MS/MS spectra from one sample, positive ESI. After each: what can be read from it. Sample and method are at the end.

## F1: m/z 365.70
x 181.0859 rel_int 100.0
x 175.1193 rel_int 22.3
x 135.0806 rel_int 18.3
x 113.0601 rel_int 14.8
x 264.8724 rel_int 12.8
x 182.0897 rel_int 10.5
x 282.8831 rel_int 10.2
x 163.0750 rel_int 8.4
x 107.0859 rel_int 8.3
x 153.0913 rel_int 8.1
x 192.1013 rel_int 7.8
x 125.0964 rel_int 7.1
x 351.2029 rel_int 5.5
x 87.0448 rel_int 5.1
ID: By mass alone: 125.0964 C8H13O+, 113.0601 C6H9O2+, 107.0859 C8H11+, 87.0448 C4H7O2+. Eluted at 972 s.

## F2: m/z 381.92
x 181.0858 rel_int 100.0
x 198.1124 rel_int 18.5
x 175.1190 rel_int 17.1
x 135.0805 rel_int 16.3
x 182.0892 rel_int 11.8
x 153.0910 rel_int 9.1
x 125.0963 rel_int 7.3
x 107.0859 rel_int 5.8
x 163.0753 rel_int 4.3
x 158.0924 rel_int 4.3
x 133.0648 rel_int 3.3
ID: By mass alone: 125.0963 C8H13O+, 107.0859 C8H11+. Eluted at 972 s.

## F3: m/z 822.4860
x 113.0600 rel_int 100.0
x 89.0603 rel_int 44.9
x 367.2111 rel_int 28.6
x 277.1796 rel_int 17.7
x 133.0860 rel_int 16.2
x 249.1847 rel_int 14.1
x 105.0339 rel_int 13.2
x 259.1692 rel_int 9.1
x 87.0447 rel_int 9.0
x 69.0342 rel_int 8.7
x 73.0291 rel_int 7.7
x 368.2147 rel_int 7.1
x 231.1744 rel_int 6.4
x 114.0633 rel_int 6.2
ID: By mass alone: 113.0600 C6H9O2+, 89.0603 C4H9O2+, 87.0447 C4H7O2+, 73.0291 C3H5O2+, 69.0342 C4H5O+. Possible markers: 89.0603 (polyethylene glycol unit). Eluted at 972 s.

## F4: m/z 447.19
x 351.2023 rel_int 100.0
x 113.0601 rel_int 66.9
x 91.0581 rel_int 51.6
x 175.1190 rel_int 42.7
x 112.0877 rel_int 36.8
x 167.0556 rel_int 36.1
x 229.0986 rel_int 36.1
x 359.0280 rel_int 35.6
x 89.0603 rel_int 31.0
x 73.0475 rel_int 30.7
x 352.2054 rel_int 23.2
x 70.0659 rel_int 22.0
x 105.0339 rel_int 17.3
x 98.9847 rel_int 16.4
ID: By mass alone: 113.0601 C6H9O2+, 112.0877 C5H10N3+, 89.0603 C4H9O2+, 70.0659 C4H8N+. Possible markers: 89.0603 (polyethylene glycol unit), 70.0659 (proline immonium). Eluted at 972 s.

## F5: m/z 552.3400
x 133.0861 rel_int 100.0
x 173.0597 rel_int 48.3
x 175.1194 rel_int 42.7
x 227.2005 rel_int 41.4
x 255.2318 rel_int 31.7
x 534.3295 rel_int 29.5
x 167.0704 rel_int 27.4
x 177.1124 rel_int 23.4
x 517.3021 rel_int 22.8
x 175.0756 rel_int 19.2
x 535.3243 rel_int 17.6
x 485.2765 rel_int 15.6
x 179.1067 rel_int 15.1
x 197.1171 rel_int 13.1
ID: Not annotated. Eluted at 973 s.

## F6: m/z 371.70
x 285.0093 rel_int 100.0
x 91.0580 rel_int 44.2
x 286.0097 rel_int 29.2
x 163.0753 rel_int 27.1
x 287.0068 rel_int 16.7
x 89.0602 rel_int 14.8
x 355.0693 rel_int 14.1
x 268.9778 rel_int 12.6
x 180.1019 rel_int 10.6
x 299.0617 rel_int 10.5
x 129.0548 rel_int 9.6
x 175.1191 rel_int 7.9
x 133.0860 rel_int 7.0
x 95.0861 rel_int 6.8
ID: By mass alone: 129.0548 C6H9O3+, 95.0861 C7H11+, 89.0602 C4H9O2+. Eluted at 973 s.

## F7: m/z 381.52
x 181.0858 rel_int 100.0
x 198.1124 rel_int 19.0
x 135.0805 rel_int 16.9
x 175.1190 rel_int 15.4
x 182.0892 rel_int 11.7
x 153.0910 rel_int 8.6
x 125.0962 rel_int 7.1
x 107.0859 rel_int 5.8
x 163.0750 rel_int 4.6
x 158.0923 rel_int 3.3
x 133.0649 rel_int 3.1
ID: By mass alone: 125.0962 C8H13O+, 107.0859 C8H11+. Eluted at 973 s.

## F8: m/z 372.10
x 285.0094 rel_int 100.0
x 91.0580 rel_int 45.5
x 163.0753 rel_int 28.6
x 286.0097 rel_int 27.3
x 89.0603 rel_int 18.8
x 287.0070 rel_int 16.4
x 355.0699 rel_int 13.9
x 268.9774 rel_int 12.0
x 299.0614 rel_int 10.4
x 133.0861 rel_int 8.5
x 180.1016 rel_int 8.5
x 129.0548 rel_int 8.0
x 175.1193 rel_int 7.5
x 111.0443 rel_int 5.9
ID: Reads as siloxane background ion. Confidence 0.95. Eluted at 974 s.

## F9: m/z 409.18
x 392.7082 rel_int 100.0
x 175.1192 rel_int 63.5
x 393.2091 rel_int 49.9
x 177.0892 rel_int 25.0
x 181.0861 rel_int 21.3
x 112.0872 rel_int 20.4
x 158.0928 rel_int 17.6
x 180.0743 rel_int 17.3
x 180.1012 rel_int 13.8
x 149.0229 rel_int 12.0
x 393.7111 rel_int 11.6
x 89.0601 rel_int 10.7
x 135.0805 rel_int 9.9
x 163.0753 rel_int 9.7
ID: By mass alone: 158.0928 C6H12N3O2+, 112.0872 C5H10N3+, 89.0601 C4H9O2+. Eluted at 974 s.

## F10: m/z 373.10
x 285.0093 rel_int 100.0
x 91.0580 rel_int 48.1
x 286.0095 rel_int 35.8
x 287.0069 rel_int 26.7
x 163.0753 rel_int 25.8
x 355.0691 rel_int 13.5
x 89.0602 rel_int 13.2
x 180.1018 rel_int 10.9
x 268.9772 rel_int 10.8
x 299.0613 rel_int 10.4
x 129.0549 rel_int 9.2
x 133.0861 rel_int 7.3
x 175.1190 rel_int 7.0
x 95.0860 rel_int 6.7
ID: By mass alone: 129.0549 C6H9O3+, 95.0860 C7H11+, 89.0602 C4H9O2+. Eluted at 975 s.

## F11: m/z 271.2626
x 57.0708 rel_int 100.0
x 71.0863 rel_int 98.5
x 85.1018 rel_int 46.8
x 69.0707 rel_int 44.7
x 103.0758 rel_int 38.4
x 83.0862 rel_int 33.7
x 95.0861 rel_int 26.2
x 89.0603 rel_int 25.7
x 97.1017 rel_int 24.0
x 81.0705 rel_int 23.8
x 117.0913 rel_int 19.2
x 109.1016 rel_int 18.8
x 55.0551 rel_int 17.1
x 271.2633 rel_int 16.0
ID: By mass alone: 117.0913 C6H13O2+, 103.0758 C5H11O2+, 97.1017 C7H13+, 89.0603 C4H9O2+, 85.1018 C6H13+, 83.0862 C6H11+, 71.0863 C5H11+, 69.0707 C5H9+. Possible markers: 89.0603 (polyethylene glycol unit). Eluted at 975 s.

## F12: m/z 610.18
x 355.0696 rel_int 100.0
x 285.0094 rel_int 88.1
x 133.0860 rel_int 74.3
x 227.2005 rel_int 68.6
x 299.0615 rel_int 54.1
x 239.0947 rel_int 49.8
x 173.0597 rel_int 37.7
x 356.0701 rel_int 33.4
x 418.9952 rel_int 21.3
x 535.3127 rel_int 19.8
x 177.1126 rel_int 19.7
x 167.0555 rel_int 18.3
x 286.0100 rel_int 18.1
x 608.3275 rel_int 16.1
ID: Unassigned. Eluted at 975 s.

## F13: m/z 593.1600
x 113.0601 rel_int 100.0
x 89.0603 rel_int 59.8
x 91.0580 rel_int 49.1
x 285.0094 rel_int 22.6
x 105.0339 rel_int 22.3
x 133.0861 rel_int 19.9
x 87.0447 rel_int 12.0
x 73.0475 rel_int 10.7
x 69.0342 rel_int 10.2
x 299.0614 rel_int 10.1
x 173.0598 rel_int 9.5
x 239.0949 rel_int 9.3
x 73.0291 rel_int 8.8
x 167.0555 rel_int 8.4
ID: By mass alone: 113.0601 C6H9O2+, 89.0603 C4H9O2+, 87.0447 C4H7O2+, 73.0291 C3H5O2+, 69.0342 C4H5O+. Possible markers: 89.0603 (polyethylene glycol unit). Eluted at 976 s.

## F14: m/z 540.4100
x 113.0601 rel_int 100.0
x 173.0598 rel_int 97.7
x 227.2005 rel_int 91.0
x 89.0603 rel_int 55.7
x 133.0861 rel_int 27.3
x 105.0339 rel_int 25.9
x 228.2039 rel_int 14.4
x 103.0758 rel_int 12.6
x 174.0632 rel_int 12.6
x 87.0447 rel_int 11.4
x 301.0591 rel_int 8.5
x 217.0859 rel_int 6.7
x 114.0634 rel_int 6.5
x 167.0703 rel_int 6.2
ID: By mass alone: 113.0601 C6H9O2+, 103.0758 C5H11O2+, 89.0603 C4H9O2+, 87.0447 C4H7O2+. Possible markers: 89.0603 (polyethylene glycol unit). Eluted at 976 s.

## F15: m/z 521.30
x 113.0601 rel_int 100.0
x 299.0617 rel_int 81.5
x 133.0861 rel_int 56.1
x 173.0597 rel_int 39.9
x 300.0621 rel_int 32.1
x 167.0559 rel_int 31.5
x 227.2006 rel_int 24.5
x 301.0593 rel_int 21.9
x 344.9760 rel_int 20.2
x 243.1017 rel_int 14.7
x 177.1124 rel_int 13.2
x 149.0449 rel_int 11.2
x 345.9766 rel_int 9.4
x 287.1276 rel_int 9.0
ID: By mass alone: 113.0601 C6H9O2+. Eluted at 976 s.

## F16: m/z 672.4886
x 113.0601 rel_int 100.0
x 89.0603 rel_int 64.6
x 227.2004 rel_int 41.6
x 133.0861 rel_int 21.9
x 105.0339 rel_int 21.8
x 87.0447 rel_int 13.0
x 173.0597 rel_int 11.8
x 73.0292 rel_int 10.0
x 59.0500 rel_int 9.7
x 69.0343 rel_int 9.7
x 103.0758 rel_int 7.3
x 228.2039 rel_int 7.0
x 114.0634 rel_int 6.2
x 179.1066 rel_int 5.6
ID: By mass alone: 113.0601 C6H9O2+, 103.0758 C5H11O2+, 89.0603 C4H9O2+, 87.0447 C4H7O2+, 73.0292 C3H5O2+, 69.0343 C4H5O+, 59.0500 C3H7O+. Possible markers: 89.0603 (polyethylene glycol unit). Eluted at 977 s.

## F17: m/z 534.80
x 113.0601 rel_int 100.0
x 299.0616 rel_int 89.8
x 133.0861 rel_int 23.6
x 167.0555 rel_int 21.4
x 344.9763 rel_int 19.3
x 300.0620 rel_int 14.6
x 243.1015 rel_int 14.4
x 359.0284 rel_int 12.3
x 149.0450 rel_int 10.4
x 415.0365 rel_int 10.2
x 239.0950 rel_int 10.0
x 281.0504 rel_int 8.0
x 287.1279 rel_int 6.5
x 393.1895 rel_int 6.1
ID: By mass alone: 149.0450 C5H9O5+, 113.0601 C6H9O2+. Eluted at 977 s.

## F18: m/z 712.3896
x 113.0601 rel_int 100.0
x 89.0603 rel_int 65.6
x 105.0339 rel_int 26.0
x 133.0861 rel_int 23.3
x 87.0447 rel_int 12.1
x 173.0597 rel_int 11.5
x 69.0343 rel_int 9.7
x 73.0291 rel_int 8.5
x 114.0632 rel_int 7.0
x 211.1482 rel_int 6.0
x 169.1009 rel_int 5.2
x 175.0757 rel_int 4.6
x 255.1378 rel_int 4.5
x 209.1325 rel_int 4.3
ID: By mass alone: 113.0601 C6H9O2+, 89.0603 C4H9O2+, 87.0447 C4H7O2+, 73.0291 C3H5O2+, 69.0343 C4H5O+. Possible markers: 89.0603 (polyethylene glycol unit). Eluted at 977 s.

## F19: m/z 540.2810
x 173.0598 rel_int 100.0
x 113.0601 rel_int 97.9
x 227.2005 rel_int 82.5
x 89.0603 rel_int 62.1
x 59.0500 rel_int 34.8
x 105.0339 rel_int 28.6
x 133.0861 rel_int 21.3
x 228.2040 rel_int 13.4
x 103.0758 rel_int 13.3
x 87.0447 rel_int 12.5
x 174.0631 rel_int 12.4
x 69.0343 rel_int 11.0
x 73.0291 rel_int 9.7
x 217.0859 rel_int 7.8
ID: By mass alone: 113.0601 C6H9O2+, 103.0758 C5H11O2+, 89.0603 C4H9O2+, 87.0447 C4H7O2+, 73.0291 C3H5O2+, 69.0343 C4H5O+. Possible markers: 89.0603 (polyethylene glycol unit). Eluted at 978 s.

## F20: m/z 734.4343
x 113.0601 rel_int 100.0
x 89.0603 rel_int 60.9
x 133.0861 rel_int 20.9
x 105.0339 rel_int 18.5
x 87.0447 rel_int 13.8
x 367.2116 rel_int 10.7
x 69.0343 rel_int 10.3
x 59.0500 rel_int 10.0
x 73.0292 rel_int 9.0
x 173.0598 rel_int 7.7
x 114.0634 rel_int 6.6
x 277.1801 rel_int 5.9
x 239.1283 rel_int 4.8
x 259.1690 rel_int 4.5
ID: By mass alone: 113.0601 C6H9O2+, 89.0603 C4H9O2+, 87.0447 C4H7O2+, 73.0292 C3H5O2+, 69.0343 C4H5O+, 59.0500 C3H7O+. Possible markers: 89.0603 (polyethylene glycol unit). Eluted at 978 s.

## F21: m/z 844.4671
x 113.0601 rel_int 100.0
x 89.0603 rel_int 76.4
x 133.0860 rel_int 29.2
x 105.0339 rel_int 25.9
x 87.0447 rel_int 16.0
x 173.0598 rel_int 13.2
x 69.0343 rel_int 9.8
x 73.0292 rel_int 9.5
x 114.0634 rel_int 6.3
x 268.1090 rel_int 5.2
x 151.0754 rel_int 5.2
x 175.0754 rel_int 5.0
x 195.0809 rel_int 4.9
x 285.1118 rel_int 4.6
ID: By mass alone: 113.0601 C6H9O2+, 89.0603 C4H9O2+, 87.0447 C4H7O2+, 73.0292 C3H5O2+, 69.0343 C4H5O+. Possible markers: 89.0603 (polyethylene glycol unit). Eluted at 978 s.

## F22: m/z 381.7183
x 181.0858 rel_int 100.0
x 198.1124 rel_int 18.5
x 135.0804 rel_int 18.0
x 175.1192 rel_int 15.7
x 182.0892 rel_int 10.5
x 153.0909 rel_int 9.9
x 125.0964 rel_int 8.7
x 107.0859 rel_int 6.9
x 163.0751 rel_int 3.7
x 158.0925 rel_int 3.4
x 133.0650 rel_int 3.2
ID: By mass alone: 125.0964 C8H13O+, 107.0859 C8H11+. Eluted at 978 s.

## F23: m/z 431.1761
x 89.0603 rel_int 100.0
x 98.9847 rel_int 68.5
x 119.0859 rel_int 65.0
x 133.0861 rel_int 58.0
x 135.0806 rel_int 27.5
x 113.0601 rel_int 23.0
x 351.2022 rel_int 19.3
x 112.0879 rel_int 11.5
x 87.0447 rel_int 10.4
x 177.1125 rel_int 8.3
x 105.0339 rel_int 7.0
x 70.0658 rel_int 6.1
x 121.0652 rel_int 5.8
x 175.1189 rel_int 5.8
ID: By mass alone: 121.0652 C8H9O+, 119.0859 C9H11+, 113.0601 C6H9O2+, 112.0879 C5H10N3+, 89.0603 C4H9O2+, 87.0447 C4H7O2+, 70.0658 C4H8N+. Possible markers: 89.0603 (polyethylene glycol unit). Eluted at 979 s.

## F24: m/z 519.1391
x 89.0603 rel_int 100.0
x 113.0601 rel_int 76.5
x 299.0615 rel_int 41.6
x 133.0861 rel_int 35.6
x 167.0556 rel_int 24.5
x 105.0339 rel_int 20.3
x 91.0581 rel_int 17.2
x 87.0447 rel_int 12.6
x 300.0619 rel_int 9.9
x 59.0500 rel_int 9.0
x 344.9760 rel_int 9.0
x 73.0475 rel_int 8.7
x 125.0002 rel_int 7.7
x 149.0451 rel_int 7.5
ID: Reads as metal adduct ion. Confidence 0.79. Eluted at 979 s.

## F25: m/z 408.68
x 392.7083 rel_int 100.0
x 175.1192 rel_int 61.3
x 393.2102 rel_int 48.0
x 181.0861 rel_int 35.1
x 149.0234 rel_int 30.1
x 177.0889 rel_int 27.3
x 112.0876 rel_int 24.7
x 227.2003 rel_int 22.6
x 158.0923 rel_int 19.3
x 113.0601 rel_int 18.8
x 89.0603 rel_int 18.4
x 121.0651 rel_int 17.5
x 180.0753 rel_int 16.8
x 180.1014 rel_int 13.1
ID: By mass alone: 121.0651 C8H9O+, 113.0601 C6H9O2+, 112.0876 C5H10N3+, 89.0603 C4H9O2+. Possible markers: 89.0603 (polyethylene glycol unit). Eluted at 980 s.

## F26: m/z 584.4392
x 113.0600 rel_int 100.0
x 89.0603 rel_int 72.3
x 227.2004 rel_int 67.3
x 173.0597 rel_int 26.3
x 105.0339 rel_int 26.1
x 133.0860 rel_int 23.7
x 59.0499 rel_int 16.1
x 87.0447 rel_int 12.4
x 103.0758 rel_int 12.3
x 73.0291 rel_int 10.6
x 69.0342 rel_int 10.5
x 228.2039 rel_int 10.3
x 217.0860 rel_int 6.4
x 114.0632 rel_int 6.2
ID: By mass alone: 113.0600 C6H9O2+, 103.0758 C5H11O2+, 89.0603 C4H9O2+, 87.0447 C4H7O2+, 73.0291 C3H5O2+, 69.0342 C4H5O+, 59.0499 C3H7O+. Possible markers: 89.0603 (polyethylene glycol unit). Eluted at 980 s.

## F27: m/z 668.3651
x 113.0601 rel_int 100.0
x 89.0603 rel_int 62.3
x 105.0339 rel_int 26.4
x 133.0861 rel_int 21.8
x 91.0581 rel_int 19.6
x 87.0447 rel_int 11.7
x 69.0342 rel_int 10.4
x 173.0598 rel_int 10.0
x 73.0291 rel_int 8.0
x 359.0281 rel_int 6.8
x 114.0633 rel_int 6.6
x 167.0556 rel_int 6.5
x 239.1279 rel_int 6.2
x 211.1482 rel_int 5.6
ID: By mass alone: 113.0601 C6H9O2+, 89.0603 C4H9O2+, 87.0447 C4H7O2+, 73.0291 C3H5O2+, 69.0342 C4H5O+. Possible markers: 89.0603 (polyethylene glycol unit). Eluted at 981 s.

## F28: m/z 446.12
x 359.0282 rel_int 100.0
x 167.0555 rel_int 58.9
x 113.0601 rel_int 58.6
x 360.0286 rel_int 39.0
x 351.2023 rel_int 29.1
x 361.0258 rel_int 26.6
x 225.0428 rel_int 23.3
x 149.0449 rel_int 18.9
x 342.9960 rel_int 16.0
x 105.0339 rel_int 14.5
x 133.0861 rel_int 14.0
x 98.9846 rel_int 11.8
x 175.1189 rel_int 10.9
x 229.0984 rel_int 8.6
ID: Reads as siloxane background ion. Confidence 0.95. Eluted at 981 s.

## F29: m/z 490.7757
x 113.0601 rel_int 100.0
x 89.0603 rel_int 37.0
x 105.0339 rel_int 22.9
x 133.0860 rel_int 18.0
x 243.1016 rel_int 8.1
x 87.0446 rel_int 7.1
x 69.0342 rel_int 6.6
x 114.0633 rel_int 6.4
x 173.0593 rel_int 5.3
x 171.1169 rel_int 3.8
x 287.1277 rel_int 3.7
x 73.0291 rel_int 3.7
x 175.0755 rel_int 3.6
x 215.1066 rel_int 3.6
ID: By mass alone: 113.0601 C6H9O2+, 89.0603 C4H9O2+, 87.0446 C4H7O2+, 69.0342 C4H5O+. Possible markers: 89.0603 (polyethylene glycol unit). Eluted at 981 s.

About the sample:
Source: Theonella swinhoei
Instrument: Q Exactive
Strain: yellow chemotype
Material: whole sponge
Data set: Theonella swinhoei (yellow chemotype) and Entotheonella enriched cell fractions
